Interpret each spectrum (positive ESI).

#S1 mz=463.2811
strong (>30%): 463.2787 [C28H40NaO4+ (precursor)] 355.2237 [C21H32NaO3+]
medium (5-30%): 356.2274
weak (<5%): 460.3853 445.2664 433.2727 397.2374 377.1967 374.2315 373.2349 357.2306 355.1430 335.2045 334.2691 318.0924 300.0775 285.1847 274.9721 261.0895 239.1087 218.1215 203.1763 131.0896 131.0475 121.1019 95.0876
Call: Tentative composition C28H40NaO4+. A better scan would help confirm this. Estimated probability 0.78. RT 7.7 min.
Candidates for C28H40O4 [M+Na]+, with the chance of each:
Jiangxienone, CC(C)C(C)C=CC(C)C1CCC2C(=CC(=O)OC3(C)CCC=CC3=O)C(=O)CCC21C 22%
none of these 78%

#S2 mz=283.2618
strong (>30%): 247.2427 [C18H31+ (loss of 2 H2O)] 177.1646 149.1315 [C11H17+] 135.1159 [C10H15+] 121.1001 [C9H13+] 109.1014 [C8H13+] 107.0862 [C8H11+] 97.1002 [C7H13+] 95.0854 [C7H11+]
medium (5-30%): 205.1992 200.1969 195.1765 191.1812 181.1706 164.1504 163.1499 158.1495 153.1260 150.1377 139.1098 136.1194 116.1048 111.0805 [C7H11O+] 105.0684 102.0913 101.0611 97.0641 [C6H9O+] 96.0888
Call: Likely formula C18H34O2 ([M+H]+, ion C18H35O2+). Estimated probability 0.82. RT 7.8 min.

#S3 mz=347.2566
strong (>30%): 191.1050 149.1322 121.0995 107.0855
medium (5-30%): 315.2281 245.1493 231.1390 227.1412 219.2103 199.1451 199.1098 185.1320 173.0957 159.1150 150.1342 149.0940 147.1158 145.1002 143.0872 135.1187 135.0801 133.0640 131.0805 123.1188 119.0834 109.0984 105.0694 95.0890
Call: Composition C22H35O3+; not identified further. A better scan would help confirm this. RT 7.8 min.

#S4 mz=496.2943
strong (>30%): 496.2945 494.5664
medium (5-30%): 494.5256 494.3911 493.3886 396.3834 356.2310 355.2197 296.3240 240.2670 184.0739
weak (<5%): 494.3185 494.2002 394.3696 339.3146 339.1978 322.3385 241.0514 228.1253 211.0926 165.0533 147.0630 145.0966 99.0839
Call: Tentative composition C28H44NNaO3P+. Another ion of the same compound would help confirm this. RT 7.8 min.

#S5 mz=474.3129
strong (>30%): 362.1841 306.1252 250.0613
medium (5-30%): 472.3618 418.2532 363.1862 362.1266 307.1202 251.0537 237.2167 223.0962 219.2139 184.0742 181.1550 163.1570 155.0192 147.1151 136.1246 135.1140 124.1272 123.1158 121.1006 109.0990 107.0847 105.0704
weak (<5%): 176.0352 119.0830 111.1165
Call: Tentative composition C28H45NO3P+. A better scan would help confirm this. Much of the strong signal is not assigned to this ion. RT 7.9 min.

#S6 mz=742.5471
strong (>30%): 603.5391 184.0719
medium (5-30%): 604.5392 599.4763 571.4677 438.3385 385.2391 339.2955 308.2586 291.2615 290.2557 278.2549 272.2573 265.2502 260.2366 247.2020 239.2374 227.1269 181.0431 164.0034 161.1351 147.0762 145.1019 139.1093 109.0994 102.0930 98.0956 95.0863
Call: Fragments with one fitting formula: 147.0762 C5H11N2O3+, 98.0956 C6H12N+. No confident formula. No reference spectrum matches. RT 7.9 min.

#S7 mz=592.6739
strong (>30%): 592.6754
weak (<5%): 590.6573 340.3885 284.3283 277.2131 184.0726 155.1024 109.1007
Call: Composition C41H86N+; not identified further. A better scan would help confirm this. RT 7.9 min.

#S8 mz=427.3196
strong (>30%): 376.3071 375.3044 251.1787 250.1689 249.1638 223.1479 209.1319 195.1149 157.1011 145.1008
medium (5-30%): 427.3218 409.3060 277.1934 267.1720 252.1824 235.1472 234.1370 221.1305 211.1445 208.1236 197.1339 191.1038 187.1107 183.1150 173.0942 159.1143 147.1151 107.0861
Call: Composition C28H43O3+; not identified further. A better scan would help confirm this. RT 8.0 min.

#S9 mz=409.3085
strong (>30%): 195.1169 [C15H15+] 191.1057 [C12H15O2+] 173.0963 [C12H13O+] 145.1010 [C11H13+]
medium (5-30%): 363.3010 285.1871 267.1759 237.1617 235.1479 [C18H19+] 233.1300 225.1249 223.1455 213.1281 [C15H17O+] 211.1437 209.1302 205.1189 197.1319 [C15H17+] 183.1161 [C14H15+] 173.1304 163.1429 163.1112 [C11H15O+] 161.0951 [C11H13O+] 159.1171 [C12H15+] 157.1021 147.1158 [C11H15+] 135.0823 119.0853 [C9H11+] 107.0905
Call: Tentative composition C28H41O2+. Estimated probability 0.59. RT 8.0 min.

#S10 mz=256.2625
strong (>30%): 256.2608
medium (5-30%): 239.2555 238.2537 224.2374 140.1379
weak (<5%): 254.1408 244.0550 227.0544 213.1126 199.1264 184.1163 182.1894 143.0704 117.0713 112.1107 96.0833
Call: Precursor loses CH4O to 224.2374. Candidate ion formulas, none certain: C16H34NO+ 0.84. Top candidate: [M+H]+ of C16H33NO. Under C16H34NO+: assigned ions: 238.2537 C16H32N+, 224.2374 C15H30N+, 182.1894 C12H24N+. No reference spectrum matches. RT 8.0 min.

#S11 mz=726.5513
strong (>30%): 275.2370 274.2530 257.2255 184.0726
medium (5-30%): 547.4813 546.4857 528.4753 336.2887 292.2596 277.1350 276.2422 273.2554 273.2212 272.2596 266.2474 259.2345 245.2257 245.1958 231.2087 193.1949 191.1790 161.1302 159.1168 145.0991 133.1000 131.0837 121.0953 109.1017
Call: Fragments with one fitting formula: 159.1168 C12H15+, 133.1000 C10H13+, 109.1017 C8H13+. No confident formula. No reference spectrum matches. RT 8.0 min.

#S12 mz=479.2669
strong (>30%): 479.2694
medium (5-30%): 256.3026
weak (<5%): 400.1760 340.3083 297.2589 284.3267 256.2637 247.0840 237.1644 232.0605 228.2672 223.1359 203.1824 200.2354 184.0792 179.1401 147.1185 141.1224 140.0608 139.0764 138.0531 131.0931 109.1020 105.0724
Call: Tentative composition C28H41NaO3P+. Another ion of the same compound would help confirm this. RT 8.0 min.

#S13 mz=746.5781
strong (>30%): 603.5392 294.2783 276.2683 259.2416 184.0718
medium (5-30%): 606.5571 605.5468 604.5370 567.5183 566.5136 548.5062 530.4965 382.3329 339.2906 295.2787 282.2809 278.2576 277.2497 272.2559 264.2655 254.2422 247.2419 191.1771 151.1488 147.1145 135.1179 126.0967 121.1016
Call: Precursor loses C6H12O6 to 566.5136. Fragments with one fitting formula: 121.1016 C9H13+. No confident formula. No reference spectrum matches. RT 8.1 min.

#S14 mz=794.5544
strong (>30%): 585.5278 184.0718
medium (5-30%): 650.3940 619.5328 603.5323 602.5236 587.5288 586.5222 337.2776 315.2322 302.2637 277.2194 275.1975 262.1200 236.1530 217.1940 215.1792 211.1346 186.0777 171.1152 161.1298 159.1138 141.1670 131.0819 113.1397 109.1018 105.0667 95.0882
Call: Fragments with one fitting formula: 109.1018 C8H13+. No confident formula. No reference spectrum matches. RT 8.1 min.

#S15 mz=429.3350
strong (>30%): 429.3336 [C28H45O3+ (precursor)] 411.3263 [C28H43O2+ (loss of H2O)] 393.3130 [C28H41O+ (loss of 2 H2O)] 269.1876 215.1404 199.1480 [C15H19+] 191.1067 [C12H15O2+] 189.1281 187.1115 [C13H15O+] 175.1112 [C12H15O+] 173.0944 163.1491 161.1322 [C12H17+] 161.0945 159.1152 149.1308 149.0958 [C10H13O+] 147.1161 [C11H15+] 135.1152 133.1013 [C10H13+] 121.1009 [C9H13+] 107.0851 [C8H11+]
medium (5-30%): 205.1591 [C14H21O+] 205.1229 [C13H17O2+] 185.1320 [C14H17+] 145.1012 [C11H13+] 131.0835 119.0858 [C9H11+]
Call: Likely formula C28H44O3 ([M+H]+, ion C28H45O3+). Likely class: Steroids and steroid derivatives. Estimated probability 0.77. RT 8.1 min.
Candidates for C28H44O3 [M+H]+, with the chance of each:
Ergosterol peroxide, CC(C)C(C)C=CC(C)C1CCC2C1(C)CCC1C23C=CC2(CC(O)CCC12C)OO3 31%
CC(C)CC=CC(C)C1CCC2C1(C)CCC1C23C=CC2(CC(C)(O)CCC12C)OO3 9%
CC(C)C(C)C=CC(C)C1CCC2(C)C1CCC1C3(C)CCC(O)CC34C=CC12OO4 4%
none of these 56%

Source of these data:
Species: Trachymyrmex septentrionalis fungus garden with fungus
Acquired on: maXis
Study design: Fungus gardens of the ant Trachymyrmex septentrionalis colonized with the fungal strain JKS1884 were deconstructed into many sub-samples and extracted for metabolomics. The design maps chemistry across fungus garden pieces, with ants, blanks and standards as controls.
Extract: dichloromethane-methanol 2:1
Method: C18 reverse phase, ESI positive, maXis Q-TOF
Strain: JKS1884
Material: fungus garden
Data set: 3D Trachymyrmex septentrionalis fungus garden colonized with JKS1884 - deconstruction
